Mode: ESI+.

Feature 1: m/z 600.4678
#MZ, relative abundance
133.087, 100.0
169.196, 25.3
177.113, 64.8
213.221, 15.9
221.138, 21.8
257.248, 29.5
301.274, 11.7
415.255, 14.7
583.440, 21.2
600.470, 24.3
Tentatively Polidocanol, CCCCCCCCCCCCOCCOCCOCCOCCOCCOCCOCCOCCOCCO or a related isomer (C30H62O10, [M+NH4]+). Class: Organooxygen compounds. Estimated probability 0.58. tR 8.4 min.
Fragment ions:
600.470 precursor
583.440 C30H63O10+ loss of NH3
415.255 C18H39O10+
301.274 C18H37O3+
257.248 C16H33O2+
221.138 C10H21O5+
213.221 C14H29O+
169.196 C12H25+
Possible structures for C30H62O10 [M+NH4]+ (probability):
58% Polidocanol, CCCCCCCCCCCCOCCOCCOCCOCCOCCOCCOCCOCCOCCO
42% none of these

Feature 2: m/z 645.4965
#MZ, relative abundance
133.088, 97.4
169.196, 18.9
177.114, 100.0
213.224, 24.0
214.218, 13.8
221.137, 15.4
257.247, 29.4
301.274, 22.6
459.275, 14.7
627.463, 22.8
Fragments with one fitting formula: 169.196 C12H25+. Tentative formulas, best first: C35H70N2O6P+ (100% of fragment height). tR 8.4 min.

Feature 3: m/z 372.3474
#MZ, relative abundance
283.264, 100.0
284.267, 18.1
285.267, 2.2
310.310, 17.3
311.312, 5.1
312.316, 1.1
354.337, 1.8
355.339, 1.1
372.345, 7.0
Ion C22H46NO3+, likely [M+H]+ of C22H45NO3; structure open. Estimated probability 0.82. tR 8.1 min.
Fragment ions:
372.345 precursor
310.310 C20H40NO+ loss of C2H6O2
283.264 C18H35O2+ loss of C4H11NO
Possible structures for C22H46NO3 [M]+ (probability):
11% 2-hexadecanoyloxyethyl-(2-hydroxyethyl)-dimethylazanium, CCCCCCCCCCCCCCCC(=O)OCC[N+](C)(C)CCO
89% none of these

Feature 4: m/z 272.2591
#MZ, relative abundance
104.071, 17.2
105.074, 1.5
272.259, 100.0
The ion is C16H34NO2+. Estimated probability 1.00. tR 6.2 min.
Fragment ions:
272.259 precursor
104.071 C4H10NO2+
Possible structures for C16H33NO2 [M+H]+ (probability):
30% 2-(Dodecyldimethylammonio)acetate, CCCCCCCCCCCC[N+](C)(C)CC(=O)[O-]
70% none of these

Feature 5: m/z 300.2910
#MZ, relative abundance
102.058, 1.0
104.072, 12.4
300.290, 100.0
The ion is C18H38NO2+. Class: Carboxylic acids and derivatives. Estimated probability 1.00. tR 7.1 min.
Fragment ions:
300.290 precursor
104.072 C4H10NO2+
Possible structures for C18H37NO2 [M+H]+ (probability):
30% 2-[dimethyl(tetradecyl)azaniumyl]acetate, CCCCCCCCCCCCCC[N+](C)(C)CC(=O)[O-]
70% none of these

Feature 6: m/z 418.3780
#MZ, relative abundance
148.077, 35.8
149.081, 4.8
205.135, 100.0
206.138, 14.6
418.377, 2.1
Likely CCCCCCCCCCCC[N+](C)(C)CCCNC(=O)c1ccc(N(C)C)cc1 or a close isomer (C26H48N3O, [M]+). Class: Benzene and substituted derivatives. Estimated probability 0.75. tR 7.1 min.
Fragment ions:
418.377 precursor
205.135 C12H17N2O+
148.077 C9H10NO+
Possible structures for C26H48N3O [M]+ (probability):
75% CCCCCCCCCCCC[N+](C)(C)CCCNC(=O)c1ccc(N(C)C)cc1
25% none of these

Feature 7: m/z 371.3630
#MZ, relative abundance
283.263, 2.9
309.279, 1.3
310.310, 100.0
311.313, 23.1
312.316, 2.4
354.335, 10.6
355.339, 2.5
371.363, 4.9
Ion C22H47N2O2+, likely [M+H]+ of C22H46N2O2; structure open. Estimated probability 0.99. tR 8.1 min.
Fragment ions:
371.363 precursor
354.335 C22H44NO2+ loss of NH3
310.310 C20H40NO+ loss of C2H7NO
Possible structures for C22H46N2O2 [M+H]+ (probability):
30% N-[2-(2-hydroxyethylamino)ethyl]octadecanamide, CCCCCCCCCCCCCCCCCC(=O)NCCNCCO
3% N-(2-aminoethyl)-N-(2-hydroxyethyl)octadecanamide, CCCCCCCCCCCCCCCCCC(=O)N(CCN)CCO
67% none of these

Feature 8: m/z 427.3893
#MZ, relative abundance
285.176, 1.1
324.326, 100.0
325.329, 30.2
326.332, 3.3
Tentatively carboxymethyl-dimethyl-[3-(octadecanoylamino)propyl]azanium, CCCCCCCCCCCCCCCCCC(=O)NCCC[N+](C)(C)CC(=O)[O-] or a related isomer (C25H50N2O3, [M+H]+). Estimated probability 0.69. tR 8.4 min.
Fragment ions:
324.326 C21H42NO+
Possible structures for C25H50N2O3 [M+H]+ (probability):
69% carboxymethyl-dimethyl-[3-(octadecanoylamino)propyl]azanium, CCCCCCCCCCCCCCCCCC(=O)NCCC[N+](C)(C)CC(=O)[O-]
6% CC(C)CCCCCCCCCCCCCCC(=O)NCCC[N+](C)(C)CC(=O)[O-]
25% none of these

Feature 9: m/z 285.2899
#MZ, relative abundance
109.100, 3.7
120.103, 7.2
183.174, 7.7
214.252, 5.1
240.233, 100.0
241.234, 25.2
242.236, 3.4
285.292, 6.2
Likely N-[3-(Dimethylamino)propyl]dodecanamide, CCCCCCCCCCCC(=O)NCCCN(C)C or a close isomer (C17H36N2O, [M+H]+). Class: Fatty Acyls. Estimated probability 0.89. tR 6.0 min.
Fragment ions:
285.292 precursor
240.233 C15H30NO+ loss of C2H7N
214.252 C14H32N+ loss of C3H5NO
183.174 C12H23O+
Possible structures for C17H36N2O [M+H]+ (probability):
89% N-[3-(Dimethylamino)propyl]dodecanamide, CCCCCCCCCCCC(=O)NCCCN(C)C
11% none of these

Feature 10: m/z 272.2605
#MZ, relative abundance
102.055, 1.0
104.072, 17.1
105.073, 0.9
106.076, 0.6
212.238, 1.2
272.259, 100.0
Ion formula probably C16H34NO2+. Class: Carboxylic acids and derivatives. Estimated probability 0.83. tR 6.2 min.
Fragment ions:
272.259 precursor
212.238 C14H30N+ loss of C2H4O2
104.072 C4H10NO2+
102.055 C4H8NO2+
Possible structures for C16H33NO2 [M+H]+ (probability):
14% 2-(Dodecyldimethylammonio)acetate, CCCCCCCCCCCC[N+](C)(C)CC(=O)[O-]
86% none of these

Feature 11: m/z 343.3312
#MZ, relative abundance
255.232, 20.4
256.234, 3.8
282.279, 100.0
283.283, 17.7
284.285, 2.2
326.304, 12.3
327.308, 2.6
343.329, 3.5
Ion C20H43N2O2+, likely [M+H]+ of C20H42N2O2; structure open. Estimated probability 0.99. tR 7.4 min.
Fragment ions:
343.329 precursor
326.304 C20H40NO2+ loss of NH3
282.279 C18H36NO+ loss of C2H7NO
255.232 C16H31O2+ loss of C4H12N2
Possible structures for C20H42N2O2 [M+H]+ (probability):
30% N-[2-(2-hydroxyethylamino)ethyl]hexadecanamide, CCCCCCCCCCCCCCCC(=O)NCCNCCO
9% CCCCCCCCCCCCCCCC(=O)N(CCN)CCO (in silico)
61% none of these

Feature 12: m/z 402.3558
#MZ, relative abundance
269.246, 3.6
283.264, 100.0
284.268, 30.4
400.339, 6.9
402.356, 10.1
Tentatively 2-hexadecanoyloxyethyl-bis(2-hydroxyethyl)-methylazanium, CCCCCCCCCCCCCCCC(=O)OCC[N+](C)(CCO)CCO or a related isomer (C23H48NO4, [M]+). A better scan would help confirm this. Estimated probability 0.64. tR 8.0 min.
Fragment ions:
402.356 precursor
283.264 C18H35O2+
Possible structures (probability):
64% 2-hexadecanoyloxyethyl-bis(2-hydroxyethyl)-methylazanium, CCCCCCCCCCCCCCCC(=O)OCC[N+](C)(CCO)CCO as [M]+
3% 2-[2-[2-(methylamino)ethoxy]ethoxy]ethyl hexadecanoate, CCCCCCCCCCCCCCCC(=O)OCCOCCOCCNC as [M+H]+
33% none of these

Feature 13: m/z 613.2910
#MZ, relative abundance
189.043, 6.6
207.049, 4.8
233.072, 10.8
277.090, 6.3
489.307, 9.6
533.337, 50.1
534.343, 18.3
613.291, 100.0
Ion formula probably C35H39N4O6+. What was isolated is the M+2 isotope of that ion. tR 7.9 min.

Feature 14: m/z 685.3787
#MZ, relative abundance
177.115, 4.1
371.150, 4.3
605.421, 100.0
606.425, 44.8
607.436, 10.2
Ion C30H62NaO13S+, likely [M+Na]+ of C30H62O13S; structure open. Estimated probability 0.78. tR 7.9 min.
Fragment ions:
605.421 C30H62NaO10+ loss of SO3
Possible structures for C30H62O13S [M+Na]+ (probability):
48% CCCCCCCCCCCCOCCOCCOCCOCCOCCOCCOCCOCCOCCOS(=O)(=O)O
52% none of these

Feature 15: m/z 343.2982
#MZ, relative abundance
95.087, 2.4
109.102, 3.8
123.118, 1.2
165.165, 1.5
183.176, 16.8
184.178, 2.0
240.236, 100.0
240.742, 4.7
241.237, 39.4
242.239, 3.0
The ion is C19H39N2O3+. Another ion of the same compound would help confirm this. Much of the strong signal is not assigned to this ion. tR 5.9 min.

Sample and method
Organism listed for the study: Homo sapiens
Acquired on: maXis
Sample: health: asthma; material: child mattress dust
Data set: Mattress Dust
